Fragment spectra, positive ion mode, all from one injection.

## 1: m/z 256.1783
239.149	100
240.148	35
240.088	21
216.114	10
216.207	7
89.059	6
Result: Likely pentaethylene glycol, OCCOCCOCCOCCOCCO (C10H22O6, [M+NH4]+). A better scan would help confirm this. Retention 9.1 min.
Annotated peaks: 89.059 = C4H9O2+ (piece *CCOCCO); 239.149 = C10H23O6+
Candidates for C10H22O6 [M+NH4]+, with the chance of each: pentaethylene glycol, OCCOCCOCCOCCOCCO, p=80%; none of these, p=20%

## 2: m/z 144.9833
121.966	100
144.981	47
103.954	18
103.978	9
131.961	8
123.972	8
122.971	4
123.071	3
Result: Best ion formula, uncertain: C5H2N2NaS+. A better scan would help confirm this. Some main peaks are unassigned, so the spectrum may be mixed. Retention 9.6 min.

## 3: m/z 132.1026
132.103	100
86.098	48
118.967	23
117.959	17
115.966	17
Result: Ion C6H14NO2+, likely [M+H]+ of C6H13NO2; structure open. Retention 9.4 min.

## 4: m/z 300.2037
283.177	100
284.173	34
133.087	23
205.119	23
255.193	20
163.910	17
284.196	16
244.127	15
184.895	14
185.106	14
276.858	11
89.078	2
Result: The ion is C12H30NO7+. A better scan would help confirm this. Retention 9.4 min.
Annotated peaks: 133.087 = C6H13O3+; 283.177 = C12H27O7+; 284.173 = C11H26NO7+

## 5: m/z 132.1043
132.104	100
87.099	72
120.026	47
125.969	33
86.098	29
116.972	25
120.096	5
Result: Mass differences fit CH2O2 to 86.098. Small ions: 86.098 C5H12N+. Often a marker: 86.098 (leucine or isoleucine immonium); isomers are possible. Retention 9.3 min.

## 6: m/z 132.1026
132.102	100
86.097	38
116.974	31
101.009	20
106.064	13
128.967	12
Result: Ion C6H14NO2+, likely [M+H]+ of C6H13NO2; structure open. Retention 9.0 min.

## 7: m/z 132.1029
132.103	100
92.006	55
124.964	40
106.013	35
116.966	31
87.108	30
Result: Best ion formula, uncertain: C6H14NO2+. Some main peaks are unassigned, so the spectrum may be mixed. Retention 9.0 min.

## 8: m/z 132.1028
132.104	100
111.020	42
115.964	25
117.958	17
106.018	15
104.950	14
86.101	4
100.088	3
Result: Best ion formula, uncertain: C6H14NO2+. A better scan would help confirm this. Retention 9.2 min.

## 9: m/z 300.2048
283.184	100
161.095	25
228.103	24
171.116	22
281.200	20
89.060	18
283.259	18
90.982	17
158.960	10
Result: Best ion formula, uncertain: C12H30NO7+. A better scan would help confirm this. Some main peaks are unassigned, so the spectrum may be mixed. Retention 9.3 min.

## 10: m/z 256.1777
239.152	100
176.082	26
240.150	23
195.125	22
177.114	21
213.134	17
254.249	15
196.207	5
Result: Likely pentaethylene glycol, OCCOCCOCCOCCOCCO (C10H22O6, [M+NH4]+). A better scan would help confirm this. Retention 9.4 min.
Annotated peaks: 177.114 = C8H17O4+ (piece *CCOCCOCCOCCO); 195.125 = C8H19O5+ (piece *OCCOCCOCCOCCO); 239.152 = C10H23O6+
Candidates for C10H22O6 [M+NH4]+, with the chance of each: pentaethylene glycol, OCCOCCOCCOCCOCCO, p=77%; none of these, p=23%

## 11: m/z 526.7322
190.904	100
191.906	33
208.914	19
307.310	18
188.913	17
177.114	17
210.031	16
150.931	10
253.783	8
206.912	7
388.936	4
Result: Reads as inorganic or metal-containing ion. A better scan would help confirm this. Retention 8.9 min.

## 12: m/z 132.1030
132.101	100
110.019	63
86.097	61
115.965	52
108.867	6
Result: Ion C6H14NO2+, likely [M+H]+ of C6H13NO2; structure open. Retention 8.9 min.

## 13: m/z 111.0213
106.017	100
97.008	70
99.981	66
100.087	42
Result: Best ion formula, uncertain: C2H8O3P+. A better scan would help confirm this. Retention 9.1 min.

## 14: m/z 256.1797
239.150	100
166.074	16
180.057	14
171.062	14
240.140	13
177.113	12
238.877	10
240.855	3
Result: No confident match or formula. Retention 9.3 min.

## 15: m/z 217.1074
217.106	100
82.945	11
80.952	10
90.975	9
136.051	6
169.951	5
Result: Reads as inorganic or metal-containing ion. A better scan would help confirm this. Retention 9.6 min.

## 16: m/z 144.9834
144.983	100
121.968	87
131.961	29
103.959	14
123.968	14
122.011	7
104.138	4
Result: Best ion formula, uncertain: C5H2N2NaS+. A better scan would help confirm this. Some main peaks are unassigned, so the spectrum may be mixed. Retention 9.6 min.

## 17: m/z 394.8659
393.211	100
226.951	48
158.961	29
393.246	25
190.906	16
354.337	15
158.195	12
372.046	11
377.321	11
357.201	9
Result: Likely salt cluster ion: C3H7O8Cl2Na5K+. A better scan would help confirm this. Retention 9.6 min.

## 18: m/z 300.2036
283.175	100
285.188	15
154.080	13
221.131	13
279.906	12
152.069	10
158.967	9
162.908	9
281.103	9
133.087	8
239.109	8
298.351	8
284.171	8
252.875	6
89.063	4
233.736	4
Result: Likely Hexaethylene glycol, OCCOCCOCCOCCOCCOCCO (C12H26O7, [M+NH4]+). A better scan would help confirm this. Retention 9.2 min.
Annotated peaks: 133.087 = C6H13O3+ (piece *CCOCCOCCO); 283.175 = C12H27O7+; 284.171 = C11H26NO7+
Candidates for C12H26O7 [M+NH4]+, with the chance of each: Hexaethylene glycol, OCCOCCOCCOCCOCCOCCO, p=71%; none of these, p=29%

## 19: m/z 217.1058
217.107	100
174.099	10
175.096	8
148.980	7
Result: Reads as inorganic or metal-containing ion. A better scan would help confirm this. Retention 9.3 min.

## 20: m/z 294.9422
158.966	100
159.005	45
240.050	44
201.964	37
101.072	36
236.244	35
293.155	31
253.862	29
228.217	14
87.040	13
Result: Reads as inorganic or metal-containing ion. A better scan would help confirm this. Retention 9.6 min.

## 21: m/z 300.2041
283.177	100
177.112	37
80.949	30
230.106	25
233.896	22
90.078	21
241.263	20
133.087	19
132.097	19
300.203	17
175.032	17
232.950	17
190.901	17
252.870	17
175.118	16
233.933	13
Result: Best ion formula, uncertain: C12H30NO7+. A better scan would help confirm this. Some main peaks are unassigned, so the spectrum may be mixed. Retention 9.5 min.

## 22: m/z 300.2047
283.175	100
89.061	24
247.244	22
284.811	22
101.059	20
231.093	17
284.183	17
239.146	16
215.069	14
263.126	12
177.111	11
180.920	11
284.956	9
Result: Tentatively Hexaethylene glycol, OCCOCCOCCOCCOCCOCCO (C12H26O7, [M+NH4]+). A better scan would help confirm this. Retention 9.2 min.
Annotated peaks: 89.061 = C4H9O2+; 101.059 = C5H9O2+; 283.175 = C12H27O7+
Candidates for C12H26O7 [M+NH4]+, with the chance of each: Hexaethylene glycol, OCCOCCOCCOCCOCCOCCO, p=69%; none of these, p=31%

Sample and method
Organism: Homo sapiens
Instrument: maXis
Study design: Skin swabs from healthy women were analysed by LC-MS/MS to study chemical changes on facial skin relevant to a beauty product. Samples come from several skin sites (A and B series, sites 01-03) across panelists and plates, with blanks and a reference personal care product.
Material: facial skin swab
Method: C18 reverse phase, ESI positive, maXis
Extract: ethanol-water 1:1
Clinical group: healthy
Project: Shiseido skin samples
